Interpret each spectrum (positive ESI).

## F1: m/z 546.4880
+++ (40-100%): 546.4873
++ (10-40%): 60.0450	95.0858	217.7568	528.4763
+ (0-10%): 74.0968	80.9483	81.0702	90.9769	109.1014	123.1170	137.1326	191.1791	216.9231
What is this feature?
Tentative composition C35H64NO3+. Elutes at 393 s.
Peak formulas, by exact mass: 546.4873 C35H64NO3+ (precursor) | 528.4763 C35H62NO2+ loss of H2O | 191.1791 C14H23+ | 137.1326 C10H17+ | 123.1170 C9H15+ | 109.1014 C8H13+ | 95.0858 C7H11+ | 81.0702 C6H9+ | 74.0968 C4H12N+ | 60.0450 C2H6NO+

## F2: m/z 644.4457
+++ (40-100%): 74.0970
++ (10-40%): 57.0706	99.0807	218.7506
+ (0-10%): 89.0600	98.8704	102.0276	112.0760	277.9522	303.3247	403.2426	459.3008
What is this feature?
By mass alone: 112.0760 C6H10NO+, 99.0807 C6H11O+, 89.0600 C4H9O2+. No confident formula. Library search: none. Elutes at 393 s.

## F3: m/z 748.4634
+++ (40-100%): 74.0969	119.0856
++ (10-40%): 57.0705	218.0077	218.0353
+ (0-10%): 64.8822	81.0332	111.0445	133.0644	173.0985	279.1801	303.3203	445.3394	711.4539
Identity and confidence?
By mass alone: 133.0644 C9H9O+, 119.0856 C9H11+. No confident formula. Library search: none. Elutes at 398 s.

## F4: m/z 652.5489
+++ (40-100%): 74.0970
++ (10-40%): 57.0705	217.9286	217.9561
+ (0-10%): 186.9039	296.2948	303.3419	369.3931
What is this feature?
Tentative composition C39H74NO6+. This scan alone may not settle the call. Elutes at 404 s.
Peak formulas, by exact mass: 296.2948 C19H38NO+ | 57.0705 C4H9+

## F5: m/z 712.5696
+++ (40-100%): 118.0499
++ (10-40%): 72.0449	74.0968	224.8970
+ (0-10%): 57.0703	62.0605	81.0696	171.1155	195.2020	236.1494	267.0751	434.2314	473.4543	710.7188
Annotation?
By mass alone: 118.0499 C4H8NO3+, 74.0968 C4H12N+, 62.0605 C2H8NO+. No confident formula. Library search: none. Elutes at 407 s.

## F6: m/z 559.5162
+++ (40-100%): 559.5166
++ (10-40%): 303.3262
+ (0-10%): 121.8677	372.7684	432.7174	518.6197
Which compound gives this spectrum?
Composition C34H68N2NaO2+; not identified further. Another ion of the same compound would help confirm this. Elutes at 409 s.

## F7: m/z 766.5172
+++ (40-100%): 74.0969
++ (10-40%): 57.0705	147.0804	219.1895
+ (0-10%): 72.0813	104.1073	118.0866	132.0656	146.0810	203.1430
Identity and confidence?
By mass alone: 146.0810 C6H12NO3+, 104.1073 C5H14NO+. No confident formula. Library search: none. Elutes at 410 s.

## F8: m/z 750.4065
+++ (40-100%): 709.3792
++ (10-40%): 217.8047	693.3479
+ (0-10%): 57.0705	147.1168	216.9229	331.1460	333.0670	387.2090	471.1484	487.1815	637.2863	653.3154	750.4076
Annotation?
Formula candidates: C39H60NO13+ (65% of fragment height). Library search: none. Elutes at 412 s.

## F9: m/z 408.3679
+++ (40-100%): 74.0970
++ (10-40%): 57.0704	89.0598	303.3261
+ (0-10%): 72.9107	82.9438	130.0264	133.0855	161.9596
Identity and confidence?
Tentative composition C22H50NO5+. This spectrum alone may not be enough to confirm it. Elutes at 418 s.
Peak formulas, by exact mass: 57.0704 C4H9+

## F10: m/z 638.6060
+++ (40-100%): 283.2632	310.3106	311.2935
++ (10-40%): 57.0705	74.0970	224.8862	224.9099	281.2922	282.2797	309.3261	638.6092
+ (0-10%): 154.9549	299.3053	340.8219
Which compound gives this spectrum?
Tentative composition C40H80NO4+. This scan alone may not settle the call. Elutes at 423 s.
Peak formulas, by exact mass: 638.6092 C40H80NO4+ (precursor) | 311.2935 C20H39O2+ | 310.3106 C20H40NO+ | 283.2632 C18H35O2+ | 282.2797 C18H36NO+ | 57.0705 C4H9+

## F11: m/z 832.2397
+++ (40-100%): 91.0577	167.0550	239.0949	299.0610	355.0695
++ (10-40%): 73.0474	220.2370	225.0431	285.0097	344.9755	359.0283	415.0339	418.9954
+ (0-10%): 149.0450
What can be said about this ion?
Reads as siloxane background ion. Elutes at 427 s.

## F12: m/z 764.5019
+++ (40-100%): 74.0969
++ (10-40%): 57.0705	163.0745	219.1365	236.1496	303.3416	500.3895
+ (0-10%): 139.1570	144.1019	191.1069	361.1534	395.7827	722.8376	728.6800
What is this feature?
By mass alone: 144.1019 C7H14NO2+, 74.0969 C4H12N+. No confident formula. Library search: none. Elutes at 428 s.

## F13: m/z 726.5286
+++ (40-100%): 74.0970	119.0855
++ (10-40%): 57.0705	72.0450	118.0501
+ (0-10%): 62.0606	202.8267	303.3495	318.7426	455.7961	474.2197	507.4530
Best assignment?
By mass alone: 119.0855 C9H11+, 118.0501 C4H8NO3+. No confident formula. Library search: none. Elutes at 430 s.

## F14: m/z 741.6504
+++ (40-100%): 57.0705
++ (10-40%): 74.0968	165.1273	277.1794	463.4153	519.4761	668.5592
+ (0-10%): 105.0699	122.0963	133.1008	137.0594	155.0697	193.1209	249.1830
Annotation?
By mass alone: 165.1273 C11H17O+, 122.0963 C8H12N+, 105.0699 C8H9+, 74.0968 C4H12N+. No confident formula. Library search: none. Elutes at 435 s.

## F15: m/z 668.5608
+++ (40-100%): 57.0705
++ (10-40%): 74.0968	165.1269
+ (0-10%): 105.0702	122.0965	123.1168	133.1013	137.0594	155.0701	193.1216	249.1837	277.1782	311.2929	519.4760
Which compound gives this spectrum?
By mass alone: 155.0701 C8H11O3+, 133.1013 C10H13+, 123.1168 C9H15+, 122.0965 C8H12N+, 105.0702 C8H9+, 74.0968 C4H12N+. No confident formula. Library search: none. Elutes at 435 s.

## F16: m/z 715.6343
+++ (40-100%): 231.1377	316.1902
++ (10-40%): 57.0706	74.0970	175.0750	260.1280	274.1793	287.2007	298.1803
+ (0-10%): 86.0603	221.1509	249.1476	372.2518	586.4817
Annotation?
Formula candidates: C45H83N2O4+ (70% of fragment height). If C45H83N2O4+: assigned ions: 586.4817 C37H64NO4+, 316.1902 C19H26NO3+, 298.1803 C19H24NO2+, 287.2007 C19H27O2+, 274.1793 C17H24NO2+, 260.1280 C15H18NO3+, 249.1476 C15H21O3+, 231.1377 C15H19O2+, 175.0750 C11H11O2+, 86.0603 C4H8NO+, 74.0970 C4H12N+, 57.0706 C4H9+. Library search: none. Elutes at 437 s.

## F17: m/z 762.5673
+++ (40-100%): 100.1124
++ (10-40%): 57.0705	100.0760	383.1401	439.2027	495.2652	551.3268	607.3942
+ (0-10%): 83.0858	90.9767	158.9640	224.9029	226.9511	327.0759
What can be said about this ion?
By mass alone: 100.1124 C6H14N+, 100.0760 C5H10NO+. No confident formula. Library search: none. Elutes at 457 s.

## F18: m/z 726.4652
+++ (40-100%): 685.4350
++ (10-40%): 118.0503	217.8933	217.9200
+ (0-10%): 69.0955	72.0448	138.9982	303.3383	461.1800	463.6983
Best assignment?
By mass alone: 118.0503 C4H8NO3+, 72.0448 C3H6NO+. No confident formula. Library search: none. Elutes at 457 s.

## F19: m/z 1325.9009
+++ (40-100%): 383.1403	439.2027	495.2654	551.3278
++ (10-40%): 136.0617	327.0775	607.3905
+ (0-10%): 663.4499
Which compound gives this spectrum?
Likely Tris(2,4-di-tert-butylphenyl)phosphate, CC(C)(C)c1ccc(OP(=O)(Oc2ccc(C(C)(C)C)cc2C(C)(C)C)Oc2ccc(C(C)(C)C)cc2C(C)(C)C)c(C(C)(C)C)c1 (C42H63O4P, [2M+H]+). Another ion of the same compound would help confirm this. Elutes at 458 s.
Peak formulas, by exact mass: 495.2654 C30H40O4P+ | 439.2027 C26H32O4P+ | 383.1403 C22H24O4P+ | 327.0775 C18H16O4P+

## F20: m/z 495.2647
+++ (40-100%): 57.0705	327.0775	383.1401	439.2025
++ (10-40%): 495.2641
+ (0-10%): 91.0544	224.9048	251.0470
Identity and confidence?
C30H40O4P+; most likely C30H39O4P as [M+H]+. No structure assigned. Elutes at 458 s.
Chance of each structure for C30H39O4P [M+H]+: tris(4-tert-butylphenyl) phosphate, CC(C)(C)c1ccc(OP(=O)(Oc2ccc(C(C)(C)C)cc2)Oc2ccc(C(C)(C)C)cc2)cc1 0.53 | Tris(tert-butylphenyl) phosphate, CC(C)(C)c1ccccc1OP(=O)(Oc1ccccc1C(C)(C)C)Oc1ccccc1C(C)(C)C 0.09 | tris[4-(2-methylpropyl)phenyl] phosphate, CC(C)Cc1ccc(OP(=O)(Oc2ccc(CC(C)C)cc2)Oc2ccc(CC(C)C)cc2)cc1 0.06 | something else 0.32
Peak formulas, by exact mass: 495.2641 C30H40O4P+ (precursor) | 439.2025 C26H32O4P+ loss of C4H8 | 383.1401 C22H24O4P+ loss of C8H16 | 327.0775 C18H16O4P+ loss of C12H24 | 57.0705 C4H9+

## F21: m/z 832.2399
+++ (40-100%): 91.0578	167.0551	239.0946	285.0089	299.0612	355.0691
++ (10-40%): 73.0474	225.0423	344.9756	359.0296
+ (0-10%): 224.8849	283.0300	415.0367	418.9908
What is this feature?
Reads as siloxane background ion. Elutes at 465 s.

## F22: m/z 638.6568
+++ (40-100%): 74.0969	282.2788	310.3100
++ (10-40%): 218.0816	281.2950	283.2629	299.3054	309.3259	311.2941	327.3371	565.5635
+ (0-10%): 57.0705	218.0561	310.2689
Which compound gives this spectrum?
By mass alone: 74.0969 C4H12N+. Formula candidates: C40H84N3O2+ (72% of fragment height). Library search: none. Elutes at 479 s.

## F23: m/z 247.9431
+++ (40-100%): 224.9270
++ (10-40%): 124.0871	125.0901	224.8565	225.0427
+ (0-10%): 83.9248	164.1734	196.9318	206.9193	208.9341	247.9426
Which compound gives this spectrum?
Reads as inorganic or metal-containing ion. Elutes at 505 s.

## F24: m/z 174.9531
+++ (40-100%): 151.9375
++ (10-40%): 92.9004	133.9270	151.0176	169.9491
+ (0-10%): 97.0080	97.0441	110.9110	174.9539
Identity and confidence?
Reads as inorganic or metal-containing ion. Elutes at 509 s.

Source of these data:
Source: Bacillus subtilis
Acquired on: Q Exactive HF
Preparation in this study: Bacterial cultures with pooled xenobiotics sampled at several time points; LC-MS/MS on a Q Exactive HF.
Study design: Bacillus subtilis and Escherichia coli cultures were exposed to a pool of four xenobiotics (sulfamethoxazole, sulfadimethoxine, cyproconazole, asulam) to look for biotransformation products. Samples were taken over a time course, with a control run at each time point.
Time: time point 0
Method: Q Exactive HF
Study: 20220524 ChemProp2 Xenobiotic Metabolism Experiment 2
